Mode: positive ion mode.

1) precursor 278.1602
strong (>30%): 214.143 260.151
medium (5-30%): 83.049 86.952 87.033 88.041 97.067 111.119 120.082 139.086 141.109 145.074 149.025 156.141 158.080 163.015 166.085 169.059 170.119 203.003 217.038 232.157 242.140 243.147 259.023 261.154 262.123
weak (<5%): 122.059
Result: The ion is C12H24NO6+. This scan alone may not settle the call. It comes off at 1.8 min.

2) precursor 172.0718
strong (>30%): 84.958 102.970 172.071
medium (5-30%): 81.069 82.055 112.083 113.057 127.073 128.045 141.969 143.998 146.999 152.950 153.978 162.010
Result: Tentative composition C6H10N3O3+. It comes off at 1.7 min.

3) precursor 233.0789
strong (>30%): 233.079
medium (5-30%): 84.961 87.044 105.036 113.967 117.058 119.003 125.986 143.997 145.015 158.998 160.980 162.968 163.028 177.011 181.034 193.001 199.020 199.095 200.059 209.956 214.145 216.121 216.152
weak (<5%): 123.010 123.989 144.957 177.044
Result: The ion is C11H14NaO4+. This ion alone may not settle the call. It comes off at 1.8 min.

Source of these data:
Species: Homo sapiens
Mass spectrometer: maXis
Recent antibiotic use: <1 week
Extract: ethanol extraction
Material: stool
Dataset: CMI - UVA Fecal Metabolomics 10.11.2018
